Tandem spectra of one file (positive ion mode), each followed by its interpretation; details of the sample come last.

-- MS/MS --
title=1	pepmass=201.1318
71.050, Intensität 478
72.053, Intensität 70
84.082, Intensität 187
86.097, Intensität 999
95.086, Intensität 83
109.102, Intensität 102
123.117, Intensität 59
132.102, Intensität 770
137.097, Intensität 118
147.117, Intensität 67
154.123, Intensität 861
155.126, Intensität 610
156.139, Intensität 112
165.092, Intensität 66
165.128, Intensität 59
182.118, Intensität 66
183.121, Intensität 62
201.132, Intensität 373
Ion formula C10H18NO3+; adduct and structure open. The selected precursor is its M+1 isotope peak. Retention time: 12.4 min.

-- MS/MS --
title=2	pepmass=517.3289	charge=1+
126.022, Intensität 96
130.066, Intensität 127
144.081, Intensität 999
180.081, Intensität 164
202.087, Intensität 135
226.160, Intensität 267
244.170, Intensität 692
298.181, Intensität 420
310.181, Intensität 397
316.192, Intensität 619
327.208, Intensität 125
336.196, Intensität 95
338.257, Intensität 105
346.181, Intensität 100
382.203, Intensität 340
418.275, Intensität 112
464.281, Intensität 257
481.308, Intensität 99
Tentative formulas, best first: C29H45N2O6+, score 0.63. Under C29H45N2O6+: fragment formulas: 481.308 C29H41N2O4+, 464.281 C29H38NO4+, 418.275 C28H36NO2+, 338.257 C16H36NO6+, 327.208 C20H27N2O2+, 316.192 C19H26NO3+, 310.181 C20H24NO2+, 298.181 C19H24NO2+, 244.170 C16H22NO+, 226.160 C16H20N+, 202.087 C12H12NO2+, 180.081 C13H10N+, 144.081 C10H10N+, 130.066 C9H8N+. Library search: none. Retention time: 12.5 min.

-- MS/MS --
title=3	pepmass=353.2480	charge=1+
81.071, Intensität 613 C6H9+
93.071, Intensität 251 C7H9+
95.050, Intensität 204 C6H7O+
95.086, Intensität 400 C7H11+
105.071, Intensität 258 C8H9+
107.086, Intensität 313 C8H11+
109.102, Intensität 269 C8H13+
119.086, Intensität 248 C9H11+
121.102, Intensität 319 C9H13+
123.081, Intensität 207 C8H11O+
133.102, Intensität 203 C10H13+
145.102, Intensität 274 C11H13+
157.102, Intensität 419 C12H13+
159.117, Intensität 218 C12H15+
211.149, Intensität 261 C16H19+
236.038, Intensität 617
307.075, Intensität 239
353.249, Intensität 999 C24H33O2+ precursor
Ion formula C24H33O2+; adduct and structure open. Likely class: Steroids and steroid derivatives. Retention time: 12.5 min.

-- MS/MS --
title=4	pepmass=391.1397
71.086, Intensität 115 C5H11+
133.102, Intensität 94 C10H13+
145.102, Intensität 91 C11H13+
147.117, Intensität 113 C11H15+
149.024, Intensität 785 C8H5O3+
149.060, Intensität 96 C9H9O2+
159.117, Intensität 126 C12H15+
163.076, Intensität 352 C10H11O2+
165.055, Intensität 232 C9H9O3+
167.034, Intensität 85 C8H7O4+
183.066, Intensität 109 C9H11O4+
193.050, Intensität 246 C10H9O4+
211.061, Intensität 125 C10H11O5+
313.108, Intensität 479 C18H17O5+
337.254, Intensität 230
355.119, Intensität 999 C20H19O6+
355.264, Intensität 982
373.275, Intensität 280
C20H23O8+; most likely C20H22O8 as [M+H]+. No structure assigned. Retention time: 12.6 min.

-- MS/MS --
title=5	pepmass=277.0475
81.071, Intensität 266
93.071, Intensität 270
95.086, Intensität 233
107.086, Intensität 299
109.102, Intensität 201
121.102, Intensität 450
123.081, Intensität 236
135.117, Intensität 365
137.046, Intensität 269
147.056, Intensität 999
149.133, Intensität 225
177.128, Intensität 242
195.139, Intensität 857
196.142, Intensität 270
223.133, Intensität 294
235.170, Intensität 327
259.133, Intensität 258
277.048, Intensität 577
By mass alone: 123.081 C8H11O+, 121.102 C9H13+, 109.102 C8H13+, 107.086 C8H11+, 95.086 C7H11+, 93.071 C7H9+, 81.071 C6H9+. Formula: undetermined. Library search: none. Retention time: 12.6 min.

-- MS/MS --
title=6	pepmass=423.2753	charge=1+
81.071, Intensität 192 C6H9+
93.071, Intensität 160 C7H9+
95.086, Intensität 276 C7H11+
107.086, Intensität 214 C8H11+
145.102, Intensität 178 C11H13+
157.102, Intensität 160 C12H13+
159.117, Intensität 161 C12H15+
191.144, Intensität 244 C13H19O+
209.133, Intensität 191 C16H17+
209.154, Intensität 160 C13H21O2+
211.149, Intensität 171 C16H19+
305.227, Intensität 160 C23H29+
323.238, Intensität 306 C23H31O+
333.222, Intensität 406 C24H29O+
341.249, Intensität 245 C23H33O2+
351.233, Intensität 999 C24H31O2+
369.243, Intensität 936 C24H33O3+
387.255, Intensität 405 C24H35O4+
C24H39O6+; most likely C24H38O6 as [M+H]+. No structure assigned. Likely class: Steroids and steroid derivatives. Retention time: 12.7 min.
Candidates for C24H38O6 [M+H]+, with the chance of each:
- CC(CCC(=O)O)C1CCC2C3C(O)CC4CC(O)CCC4(C)C3C(=O)C(O)C12C 16%
- CC(CCC(=O)O)C1CCC2C3C(=O)C(O)C4CC(O)CCC4(C)C3CC(O)C12C 13%
- none of these 71%

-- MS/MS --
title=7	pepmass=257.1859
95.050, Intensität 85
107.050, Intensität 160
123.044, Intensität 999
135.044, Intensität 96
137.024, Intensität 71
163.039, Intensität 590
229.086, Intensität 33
By mass alone: 95.050 C6H7O+. Formula: undetermined. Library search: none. Retention time: 12.7 min.

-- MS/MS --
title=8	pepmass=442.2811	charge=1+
67.055, Intensität 33
81.071, Intensität 67 C6H9+
84.045, Intensität 349 C4H6NO+
93.071, Intensität 61 C7H9+
95.086, Intensität 91 C7H11+
102.056, Intensität 174 C4H8NO2+
107.086, Intensität 65 C8H11+
121.102, Intensität 69 C9H13+
130.050, Intensität 999 C5H8NO3+
133.102, Intensität 33
135.117, Intensität 53 C10H15+
148.061, Intensität 604 C5H10NO4+
149.133, Intensität 34
173.133, Intensität 35
277.217, Intensität 33
335.238, Intensität 51
353.248, Intensität 150
371.259, Intensität 85
C23H40NO7+; most likely C23H39NO7 as [M+H]+. No structure assigned. Likely class: Carboxylic acids and derivatives. Retention time: 12.9 min.

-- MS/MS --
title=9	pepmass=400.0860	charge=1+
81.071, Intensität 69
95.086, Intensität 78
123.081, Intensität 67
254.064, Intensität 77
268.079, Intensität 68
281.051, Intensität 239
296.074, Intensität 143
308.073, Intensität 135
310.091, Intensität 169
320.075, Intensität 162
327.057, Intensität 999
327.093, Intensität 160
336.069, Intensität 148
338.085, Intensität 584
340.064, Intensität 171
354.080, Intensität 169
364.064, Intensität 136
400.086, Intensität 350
Mass differences fit 2 H2O to 364.064, C2H4O2 to 340.064, CH2O2 + H2O to 336.069. By mass alone: 95.086 C7H11+, 81.071 C6H9+. Formula: undetermined. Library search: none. Retention time: 13.0 min.

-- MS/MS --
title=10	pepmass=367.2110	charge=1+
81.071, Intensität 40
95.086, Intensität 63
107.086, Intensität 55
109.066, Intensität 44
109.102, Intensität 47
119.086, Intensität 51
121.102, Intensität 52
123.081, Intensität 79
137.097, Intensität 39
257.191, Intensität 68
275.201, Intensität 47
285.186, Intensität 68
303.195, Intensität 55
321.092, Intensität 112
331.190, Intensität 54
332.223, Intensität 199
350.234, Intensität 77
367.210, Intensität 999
Mass differences fit 2 H2O to 331.190, CH2O2 + H2O to 303.195. By mass alone: 137.097 C9H13O+, 123.081 C8H11O+, 121.102 C9H13+, 119.086 C9H11+, 109.102 C8H13+, 109.066 C7H9O+, 107.086 C8H11+, 95.086 C7H11+, 81.071 C6H9+. Formula: undetermined. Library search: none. Retention time: 13.0 min.

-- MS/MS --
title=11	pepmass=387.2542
81.071, Intensität 281 C6H9+
93.071, Intensität 278 C7H9+
95.086, Intensität 348 C7H11+
97.066, Intensität 457 C6H9O+
107.086, Intensität 407 C8H11+
109.102, Intensität 293 C8H13+
119.086, Intensität 287 C9H11+
121.102, Intensität 703 C9H13+
123.081, Intensität 339 C8H11O+
133.102, Intensität 274 C10H13+
137.097, Intensität 239 C9H13O+
145.102, Intensität 236 C11H13+
149.097, Intensität 281 C10H13O+
167.107, Intensität 276 C10H15O2+
333.221, Intensität 298
351.233, Intensität 999 C24H31O2+
369.244, Intensität 870 C24H33O3+
387.256, Intensität 234 C24H35O4+ precursor
Ion formula C24H35O4+; adduct and structure open. Likely class: Steroids and steroid derivatives. This scan alone may not settle the call. Retention time: 13.0 min.

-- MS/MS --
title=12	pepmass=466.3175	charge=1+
76.040, Intensität 999 C2H6NO2+
85.066, Intensität 112 C5H9O+
95.086, Intensität 103 C7H11+
137.046, Intensität 112
147.117, Intensität 151 C11H15+
158.082, Intensität 149 C7H12NO3+
159.117, Intensität 266 C12H15+
161.133, Intensität 235 C12H17+
173.133, Intensität 152 C13H17+
175.149, Intensität 109 C13H19+
199.149, Intensität 154 C15H19+
209.133, Intensität 101 C16H17+
213.164, Intensität 126 C16H21+
309.258, Intensität 105 C23H33+
319.243, Intensität 398 C24H31+
337.254, Intensität 691 C24H33O+
355.264, Intensität 298 C24H35O2+
412.286, Intensität 195 C26H38NO3+
Tentatively glycohyocholic acid, CC(CCC(=O)NCC(=O)O)C1CCC2C3C(O)C(O)C4CC(O)CCC4(C)C3CCC12C (C26H43NO6, [M+H]+). Likely class: Steroids and steroid derivatives. Retention time: 13.1 min.
Candidates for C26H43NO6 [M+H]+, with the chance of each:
- glycohyocholic acid, CC(CCC(=O)NCC(=O)O)C1CCC2C3C(O)C(O)C4CC(O)CCC4(C)C3CCC12C 68%
- none of these 32%

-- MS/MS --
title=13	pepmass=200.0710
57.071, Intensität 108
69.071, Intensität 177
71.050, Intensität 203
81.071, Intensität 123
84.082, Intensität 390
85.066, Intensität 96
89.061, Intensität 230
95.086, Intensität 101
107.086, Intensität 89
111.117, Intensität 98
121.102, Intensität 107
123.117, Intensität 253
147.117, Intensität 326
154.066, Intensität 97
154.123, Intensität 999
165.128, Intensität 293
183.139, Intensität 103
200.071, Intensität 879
By mass alone: 121.102 C9H13+, 89.061 C4H9O2+, 81.071 C6H9+, 71.050 C4H7O+, 69.071 C5H9+, 57.071 C4H9+. Formula: undetermined. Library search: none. Retention time: 13.1 min.

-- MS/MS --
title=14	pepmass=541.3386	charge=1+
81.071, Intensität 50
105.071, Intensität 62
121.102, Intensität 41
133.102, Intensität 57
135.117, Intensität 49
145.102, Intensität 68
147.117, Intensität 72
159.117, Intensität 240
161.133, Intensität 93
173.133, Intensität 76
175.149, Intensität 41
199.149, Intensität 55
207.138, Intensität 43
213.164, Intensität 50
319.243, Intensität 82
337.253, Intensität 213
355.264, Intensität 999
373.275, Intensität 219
C29H49O9+; most likely C29H48O9 as [M+H]+. No structure assigned. Some main peaks are unassigned, so the spectrum may be mixed. Retention time: 13.1 min.

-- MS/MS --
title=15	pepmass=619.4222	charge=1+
85.066, Intensität 66 C5H9O+
199.149, Intensität 44 C15H19+
209.133, Intensität 39
213.164, Intensität 90 C16H21+
227.144, Intensität 67 C16H19O+
231.175, Intensität 103 C16H23O+
245.154, Intensität 91 C16H21O2+
259.170, Intensität 93 C17H23O2+
271.170, Intensität 51 C18H23O2+
307.243, Intensität 71 C23H31+
313.217, Intensität 62 C21H29O2+
317.227, Intensität 59 C24H29+
325.253, Intensität 270 C23H33O+
335.238, Intensität 202 C24H31O+
343.264, Intensität 109 C23H35O2+
353.248, Intensität 999 C24H33O2+
371.259, Intensität 842 C24H35O3+
389.269, Intensität 150 C24H37O4+
C36H59O8+; most likely C36H58O8 as [M+H]+. No structure assigned. Retention time: 13.1 min.

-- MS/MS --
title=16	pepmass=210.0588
95.050, Intensität 83 C6H7O+
95.086, Intensität 80 C7H11+
106.066, Intensität 676 C7H8N+
107.086, Intensität 127 C8H11+
109.065, Intensität 999 C7H9O+
109.102, Intensität 257
110.069, Intensität 168
121.102, Intensität 104
123.081, Intensität 92 C8H11O+
131.086, Intensität 101 C10H11+
133.102, Intensität 250
134.105, Intensität 64
135.081, Intensität 404 C9H11O+
136.084, Intensität 85
137.096, Intensität 193
173.133, Intensität 122
191.144, Intensität 272
192.147, Intensität 107
Ion formula probably C10H12NO2S+. Retention time: 13.2 min.

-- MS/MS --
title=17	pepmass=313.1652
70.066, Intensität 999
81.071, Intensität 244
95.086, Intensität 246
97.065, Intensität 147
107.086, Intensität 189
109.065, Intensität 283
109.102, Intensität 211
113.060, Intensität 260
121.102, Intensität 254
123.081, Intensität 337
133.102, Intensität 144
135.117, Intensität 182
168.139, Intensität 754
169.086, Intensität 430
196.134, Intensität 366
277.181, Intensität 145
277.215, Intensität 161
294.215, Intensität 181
Mass differences fit C6H12O6 to 133.102. By mass alone: 135.117 C10H15+, 133.102 C10H13+, 123.081 C8H11O+, 121.102 C9H13+, 113.060 C6H9O2+, 109.102 C8H13+, 109.065 C7H9O+, 107.086 C8H11+, 97.065 C6H9O+, 95.086 C7H11+, 81.071 C6H9+, 70.066 C4H8N+. Formula: undetermined. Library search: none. Retention time: 13.3 min.

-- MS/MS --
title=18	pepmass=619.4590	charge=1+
95.086, Intensität 94 C7H11+
107.086, Intensität 54 C8H11+
119.086, Intensität 346 C9H11+
133.101, Intensität 509 C10H13+
135.117, Intensität 113 C10H15+
147.117, Intensität 70 C11H15+
159.117, Intensität 60 C12H15+
161.133, Intensität 56 C12H17+
175.148, Intensität 999 C13H19+
193.159, Intensität 144 C13H21O+
211.170, Intensität 80 C13H23O2+
231.175, Intensität 50 C16H23O+
247.170, Intensität 127 C16H23O2+
259.170, Intensität 52 C17H23O2+
261.185, Intensität 150 C17H25O2+
337.253, Intensität 62 C24H33O+
355.264, Intensität 589 C24H35O2+
373.274, Intensität 516 C24H37O3+
Ion formula probably C37H63O7+. Retention time: 13.5 min.

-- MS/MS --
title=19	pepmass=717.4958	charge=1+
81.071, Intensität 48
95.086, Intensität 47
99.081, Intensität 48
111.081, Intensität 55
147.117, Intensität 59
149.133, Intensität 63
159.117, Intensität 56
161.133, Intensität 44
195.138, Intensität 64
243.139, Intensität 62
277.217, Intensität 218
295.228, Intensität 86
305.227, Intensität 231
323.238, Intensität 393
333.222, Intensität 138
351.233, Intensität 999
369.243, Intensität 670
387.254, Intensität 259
Tentative formulas, best first: C42H69O9+, score 0.72. The first would be C42H68O9 as [M+H]+. Under C42H69O9+: fragment formulas: 387.254 C24H35O4+, 369.243 C24H33O3+, 351.233 C24H31O2+, 333.222 C24H29O+, 323.238 C23H31O+, 305.227 C23H29+, 295.228 C18H31O3+, 277.217 C18H29O2+, 243.139 C16H19O2+, 195.138 C12H19O2+, 161.133 C12H17+, 159.117 C12H15+, 149.133 C11H17+, 147.117 C11H15+, 111.081 C7H11O+, 99.081 C6H11O+, 95.086 C7H11+, 81.071 C6H9+. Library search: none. Retention time: 13.7 min.

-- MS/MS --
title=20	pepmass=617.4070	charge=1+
81.071, Intensität 30
95.086, Intensität 45 C7H11+
109.102, Intensität 32
159.117, Intensität 51 C12H15+
195.117, Intensität 47 C15H15+
195.138, Intensität 33
243.139, Intensität 57 C16H19O2+
269.155, Intensität 55 C18H21O2+
305.227, Intensität 223 C23H29+
309.186, Intensität 44 C21H25O2+
323.238, Intensität 400 C23H31O+
333.222, Intensität 136 C24H29O+
341.249, Intensität 40
351.233, Intensität 999 C24H31O2+
369.243, Intensität 697 C24H33O3+
387.254, Intensität 292 C24H35O4+
C36H57O8+; most likely C36H56O8 as [M+H]+. No structure assigned. Likely class: Steroids and steroid derivatives. Retention time: 13.7 min.
Candidates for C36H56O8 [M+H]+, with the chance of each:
- CC(CCC(=O)O)C1CCC2C3C(=O)CC4CC(OC(=O)CCCCCCCCCCC(=O)O)CCC4(C)C3CC(=O)C12C (in silico) 17%
- none of these 83%

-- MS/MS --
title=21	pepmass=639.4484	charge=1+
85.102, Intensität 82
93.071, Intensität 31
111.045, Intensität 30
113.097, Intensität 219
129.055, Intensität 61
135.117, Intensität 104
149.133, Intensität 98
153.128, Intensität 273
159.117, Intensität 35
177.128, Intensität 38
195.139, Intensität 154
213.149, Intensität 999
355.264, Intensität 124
Tentative formulas, best first: C36H63O9+, score 0.80. The first would be C36H62O9 as [M+H]+. Under C36H63O9+: assigned ions: 213.149 C12H21O3+, 195.139 C12H19O2+, 153.128 C10H17O+, 149.133 C11H17+, 135.117 C10H15+, 129.055 C6H9O3+, 113.097 C7H13O+, 85.102 C6H13+. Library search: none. Retention time: 13.8 min.

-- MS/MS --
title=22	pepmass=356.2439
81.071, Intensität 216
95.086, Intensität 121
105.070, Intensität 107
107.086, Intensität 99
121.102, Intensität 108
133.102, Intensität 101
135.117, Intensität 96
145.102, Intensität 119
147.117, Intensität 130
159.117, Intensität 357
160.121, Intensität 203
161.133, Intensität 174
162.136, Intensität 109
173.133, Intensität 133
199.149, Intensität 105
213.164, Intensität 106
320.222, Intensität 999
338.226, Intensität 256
Ion formula C19H34NO5+; adduct and structure open. Retention time: 13.9 min.

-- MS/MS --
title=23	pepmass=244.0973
81.071, Intensität 62 C6H9+
113.060, Intensität 31
121.102, Intensität 67
123.081, Intensität 30
123.117, Intensität 348
124.121, Intensität 97
139.112, Intensität 36
151.112, Intensität 50
161.133, Intensität 44
167.107, Intensität 61
169.086, Intensität 163
179.143, Intensität 66
180.147, Intensität 31
198.092, Intensität 999 C13H12NO+
207.138, Intensität 32
227.128, Intensität 78
244.097, Intensität 109 C14H14NO3+ precursor
C14H14NO3+; most likely C14H13NO3 as [M+H]+. No structure assigned. Retention time: 14.0 min.

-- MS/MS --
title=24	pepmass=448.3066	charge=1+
95.086, Intensität 64 C7H11+
145.101, Intensität 49 C11H13+
199.148, Intensität 53 C15H19+
209.133, Intensität 94 C16H17+
225.164, Intensität 71 C17H21+
227.144, Intensität 124 C16H19O+
235.149, Intensität 201 C18H19+
245.154, Intensität 277 C16H21O2+
253.159, Intensität 281
271.170, Intensität 396 C18H23O2+
285.186, Intensität 101 C19H25O2+
297.186, Intensität 133
311.202, Intensität 75
317.227, Intensität 345 C24H29+
335.238, Intensität 701 C24H31O+
353.248, Intensität 999 C24H33O2+
354.252, Intensität 45
371.259, Intensität 289 C24H35O3+
Ion formula probably C26H42NO5+. Likely class: Steroids and steroid derivatives. Retention time: 14.1 min.

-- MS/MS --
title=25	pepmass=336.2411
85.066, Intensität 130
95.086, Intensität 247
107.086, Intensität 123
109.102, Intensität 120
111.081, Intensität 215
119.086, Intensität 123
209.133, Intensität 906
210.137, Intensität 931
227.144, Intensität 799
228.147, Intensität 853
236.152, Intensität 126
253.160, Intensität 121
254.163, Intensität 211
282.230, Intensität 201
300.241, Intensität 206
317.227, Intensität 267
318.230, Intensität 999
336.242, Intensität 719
Mass differences fit H2O to 318.230. By mass alone: 119.086 C9H11+, 111.081 C7H11O+, 109.102 C8H13+, 107.086 C8H11+, 95.086 C7H11+, 85.066 C5H9O+. Formula: undetermined. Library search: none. Retention time: 14.1 min.

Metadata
Source: Mus musculus
Mass spectrometer: Q-Exactive
Study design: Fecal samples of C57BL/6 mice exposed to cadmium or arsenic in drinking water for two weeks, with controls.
Sample: medium: drinking water; method: nanoLC Q-Exactive positive DDA; material: feces; strain: C57BL/6; time: 2 weeks exposure
Data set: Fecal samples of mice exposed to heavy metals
